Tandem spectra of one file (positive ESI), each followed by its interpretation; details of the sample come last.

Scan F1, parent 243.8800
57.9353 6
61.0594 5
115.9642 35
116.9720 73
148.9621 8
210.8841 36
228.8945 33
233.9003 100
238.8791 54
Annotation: Likely inorganic or metal-containing ion. RT = 4.5 min

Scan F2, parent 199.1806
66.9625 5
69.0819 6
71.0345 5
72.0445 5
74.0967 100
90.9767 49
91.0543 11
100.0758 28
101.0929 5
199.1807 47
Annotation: Tentative composition C11H23N2O+. RT = 4.8 min.
Candidates for C11H22N2O [M+H]+, with the chance of each: 29% 3-cyclohexyl-1,1-diethylurea, CCN(CC)C(=O)NC1CCCCC1; 71% other
Fragment ions: 199.1807: C11H23N2O+ (precursor); 100.0758: C5H10NO+ (loss of C6H13N); 91.0543: C7H7+; 74.0967: C4H12N+; 72.0445: C3H6NO+

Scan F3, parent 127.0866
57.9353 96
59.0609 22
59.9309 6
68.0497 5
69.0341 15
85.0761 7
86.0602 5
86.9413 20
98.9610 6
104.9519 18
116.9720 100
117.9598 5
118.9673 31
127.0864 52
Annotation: Ion C6H11N2O+, likely [M+H]+ of C6H10N2O; structure open. Some main peaks are unassigned, so the spectrum may be mixed. RT = 4.5 min

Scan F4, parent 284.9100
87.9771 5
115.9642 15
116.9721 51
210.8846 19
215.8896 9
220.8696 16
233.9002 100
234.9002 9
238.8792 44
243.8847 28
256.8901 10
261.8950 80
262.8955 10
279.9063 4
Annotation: Likely inorganic or metal-containing ion. RT = 4.8 min

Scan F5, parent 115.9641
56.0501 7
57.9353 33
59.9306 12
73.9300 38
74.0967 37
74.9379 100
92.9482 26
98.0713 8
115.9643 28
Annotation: Likely inorganic or metal-containing ion. RT = 4.5 min

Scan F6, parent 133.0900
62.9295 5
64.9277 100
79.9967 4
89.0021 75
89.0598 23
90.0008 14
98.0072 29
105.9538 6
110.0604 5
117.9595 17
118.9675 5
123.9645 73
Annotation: No confident match or formula. RT = 5.7 min

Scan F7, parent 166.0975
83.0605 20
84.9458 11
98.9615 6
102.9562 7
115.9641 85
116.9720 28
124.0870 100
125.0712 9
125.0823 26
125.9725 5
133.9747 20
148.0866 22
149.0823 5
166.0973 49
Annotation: Ion formula C8H12N3O+; adduct and structure open. This scan alone may not settle the call. RT = 5.0 min

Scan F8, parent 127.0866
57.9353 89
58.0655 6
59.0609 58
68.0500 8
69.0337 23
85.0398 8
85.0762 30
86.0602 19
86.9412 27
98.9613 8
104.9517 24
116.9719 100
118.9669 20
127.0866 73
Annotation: Ion C6H11N2O+, likely [M+H]+ of C6H10N2O; structure open. RT = 5.6 min

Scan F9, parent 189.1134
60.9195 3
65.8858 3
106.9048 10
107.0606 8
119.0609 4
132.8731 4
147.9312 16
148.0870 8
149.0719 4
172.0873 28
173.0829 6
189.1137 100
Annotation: Ion C10H13N4+, likely [M+H]+ of C10H12N4; structure open. RT = 5.2 min.
Candidates for C10H12N4 [M+H]+, with the chance of each: 35% 2,5,7-trimethylpyrido[2,3-d]pyrimidin-4-amine, Cc1cc(C)c2c(N)nc(C)nc2n1; 9% 2,4,5,7-tetramethylpyrimido[4,5-d]pyrimidine, Cc1nc(C)c2c(C)nc(C)nc2n1; 6% 2,4,6,7-tetramethylpteridine, Cc1nc(C)c2nc(C)c(C)nc2n1; 50% other
Fragment ions: 189.1137: C10H13N4+ (precursor); 173.0829: C9H9N4+ (loss of CH4); 172.0873: C10H10N3+ (loss of NH3); 148.0870: C8H10N3+ (loss of C2H3N); 119.0609: C7H7N2+ (loss of C3H6N2); 107.0606: C6H7N2+ (loss of C4H6N2)

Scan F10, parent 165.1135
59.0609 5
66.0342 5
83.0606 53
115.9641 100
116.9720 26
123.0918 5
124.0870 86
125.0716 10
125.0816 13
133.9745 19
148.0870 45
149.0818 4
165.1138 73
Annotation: Tentative composition C8H13N4+. RT = 4.6 min.
Fragment ions: 165.1138: C8H13N4+ (precursor); 149.0818: C7H9N4+ (loss of CH4); 148.0870: C8H10N3+ (loss of NH3); 125.0816: C5H9N4+ (loss of C3H4); 124.0870: C6H10N3+ (loss of C2H3N); 123.0918: C7H11N2+ (loss of CH2N2); 83.0606: C4H7N2+ (loss of C4H6N2); 66.0342: C4H4N+ (loss of C4H9N3); 59.0609: C2H7N2+

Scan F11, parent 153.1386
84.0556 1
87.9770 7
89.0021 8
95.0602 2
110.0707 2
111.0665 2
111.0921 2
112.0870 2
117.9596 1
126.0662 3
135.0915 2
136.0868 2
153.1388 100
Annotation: Tentative composition C9H17N2+. This ion alone may not settle the call. RT = 4.8 min

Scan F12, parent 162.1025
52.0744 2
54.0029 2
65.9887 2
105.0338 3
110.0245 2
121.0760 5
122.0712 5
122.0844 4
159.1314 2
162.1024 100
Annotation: Tentative composition C9H12N3+. RT = 5.2 min

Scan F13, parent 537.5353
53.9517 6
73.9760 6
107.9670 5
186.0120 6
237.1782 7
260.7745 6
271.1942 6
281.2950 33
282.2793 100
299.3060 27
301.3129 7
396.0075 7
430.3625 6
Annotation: [M+H]+ of C34H68N2O2; a weak lead is N-[2-(hexadecanoylamino)ethyl]hexadecanamide, CCCCCCCCCCCCCCCC(=O)NCCNC(=O)CCCCCCCCCCCCCCC or something close to it. Likely class: Fatty Acyls. RT = 4.7 min.
Candidates for C34H68N2O2 [M+H]+, with the chance of each: 41% N-[2-(hexadecanoylamino)ethyl]hexadecanamide, CCCCCCCCCCCCCCCC(=O)NCCNC(=O)CCCCCCCCCCCCCCC; 4% 2-hexyl-N-[2-(2-hexyldecanoylamino)ethyl]decanamide, CCCCCCCCC(CCCCCC)C(=O)NCCNC(=O)C(CCCCCC)CCCCCCCC; 55% other
Fragment ions: 299.3060: C18H39N2O+; 282.2793: C18H36NO+; 281.2950: C18H37N2+

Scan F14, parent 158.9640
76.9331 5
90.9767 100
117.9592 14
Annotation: Likely inorganic or metal-containing ion. RT = 5.5 min

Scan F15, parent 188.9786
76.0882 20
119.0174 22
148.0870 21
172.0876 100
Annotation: Likely siloxane background ion. This scan alone may not settle the call. RT = 4.3 min

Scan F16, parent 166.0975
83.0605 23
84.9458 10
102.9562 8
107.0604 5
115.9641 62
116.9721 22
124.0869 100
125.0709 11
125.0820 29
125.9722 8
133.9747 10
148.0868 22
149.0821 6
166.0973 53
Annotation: Ion C8H12N3O+, likely [M+H]+ of C8H11N3O; structure open. RT = 5.5 min.
Fragment ions: 166.0973: C8H12N3O+ (precursor); 148.0868: C8H10N3+ (loss of H2O); 125.0709: C6H9N2O+ (loss of C2H3N); 124.0869: C6H10N3+ (loss of C2H2O); 107.0604: C6H7N2+ (loss of C2H5NO); 83.0605: C4H7N2+ (loss of C4H5NO)

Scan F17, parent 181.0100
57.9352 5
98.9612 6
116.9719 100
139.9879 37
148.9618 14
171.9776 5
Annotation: Likely inorganic or metal-containing ion. RT = 4.8 min

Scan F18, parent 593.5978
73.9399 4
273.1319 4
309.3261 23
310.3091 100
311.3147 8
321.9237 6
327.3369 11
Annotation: [M+H]+ of C38H76N2O2; a weak lead is CCCCCCCCCCCCCCCCCC(=O)NCCNC(=O)CCCCCCCCCCCCCCCCC or something close to it. Likely class: Fatty Acyls. RT = 5.2 min.
Candidates for C38H76N2O2 [M+H]+, with the chance of each: 44% CCCCCCCCCCCCCCCCCC(=O)NCCNC(=O)CCCCCCCCCCCCCCCCC; 56% other
Fragment ions: 327.3369: C20H43N2O+; 310.3091: C20H40NO+; 309.3261: C20H41N2+

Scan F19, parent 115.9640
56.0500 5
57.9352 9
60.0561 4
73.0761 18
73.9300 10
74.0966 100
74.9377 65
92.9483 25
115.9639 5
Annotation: Likely inorganic or metal-containing ion. RT = 5.6 min

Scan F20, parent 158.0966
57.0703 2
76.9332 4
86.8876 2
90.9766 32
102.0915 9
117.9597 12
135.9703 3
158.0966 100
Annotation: Likely inorganic or metal-containing ion. This scan alone may not settle the call. RT = 4.6 min

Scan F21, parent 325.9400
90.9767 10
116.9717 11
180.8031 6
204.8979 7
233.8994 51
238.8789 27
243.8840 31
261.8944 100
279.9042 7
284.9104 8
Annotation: Likely inorganic or metal-containing ion. RT = 4.9 min

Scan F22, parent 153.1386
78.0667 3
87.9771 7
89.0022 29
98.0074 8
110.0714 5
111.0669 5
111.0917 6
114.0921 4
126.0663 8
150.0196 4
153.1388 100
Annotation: Tentative composition C9H17N2+. This scan alone may not settle the call. RT = 4.3 min

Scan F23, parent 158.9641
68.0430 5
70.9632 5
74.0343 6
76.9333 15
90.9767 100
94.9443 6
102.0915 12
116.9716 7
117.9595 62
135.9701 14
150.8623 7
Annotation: Likely inorganic or metal-containing ion. RT = 4.6 min

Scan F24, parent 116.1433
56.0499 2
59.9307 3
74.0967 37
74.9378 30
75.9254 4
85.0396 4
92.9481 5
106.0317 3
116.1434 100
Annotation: Ion C7H18N+, likely [M+H]+ of C7H17N; structure open. RT = 5.3 min

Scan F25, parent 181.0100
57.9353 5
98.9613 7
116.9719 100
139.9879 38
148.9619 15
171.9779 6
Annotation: Likely inorganic or metal-containing ion. RT = 5.3 min

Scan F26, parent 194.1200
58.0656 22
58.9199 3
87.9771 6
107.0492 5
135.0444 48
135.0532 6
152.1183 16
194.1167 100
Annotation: Ion C11H16NO2+, likely [M+H]+ of C11H15NO2; structure open. RT = 4.7 min.
Candidates for C11H15NO2 [M+H]+, with the chance of each: 17% Butyl 4-aminobenzoate, CCCCOC(=O)c1ccc(N)cc1; 4% pentyl pyridine-4-carboxylate, CCCCCOC(=O)c1ccncc1; 79% other
Fragment ions: 194.1167: C11H16NO2+ (precursor); 135.0444: C8H7O2+ (loss of C3H9N); 107.0492: C7H7O+ (loss of C4H9NO); 58.0656: C3H8N+

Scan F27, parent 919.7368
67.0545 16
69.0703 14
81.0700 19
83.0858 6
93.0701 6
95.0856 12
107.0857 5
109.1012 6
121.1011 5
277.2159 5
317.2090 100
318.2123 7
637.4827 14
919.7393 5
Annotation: Tentative composition C57H100NaO7+. RT = 4.3 min.
Fragment ions: 919.7393: C57H100NaO7+ (precursor); 317.2090: C18H30NaO3+; 277.2159: C18H29O2+; 121.1011: C9H13+; 109.1012: C8H13+; 107.0857: C8H11+; 95.0856: C7H11+; 93.0701: C7H9+; 83.0858: C6H11+; 81.0700: C6H9+; 69.0703: C5H9+; 67.0545: C5H7+

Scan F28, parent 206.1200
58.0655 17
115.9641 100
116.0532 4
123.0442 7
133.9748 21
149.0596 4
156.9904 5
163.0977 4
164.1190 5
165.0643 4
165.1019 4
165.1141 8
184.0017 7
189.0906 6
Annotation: No annotation. RT = 5.7 min

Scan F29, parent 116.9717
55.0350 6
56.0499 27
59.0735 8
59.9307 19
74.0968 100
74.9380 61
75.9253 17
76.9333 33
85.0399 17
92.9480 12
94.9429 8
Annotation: Likely inorganic or metal-containing ion. RT = 5.6 min

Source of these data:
Mass spectrometer: Q Exactive
This injection: run type: blank
Dataset: ABX 3D Mouse Plates 22-28
Tags: 3DMouse
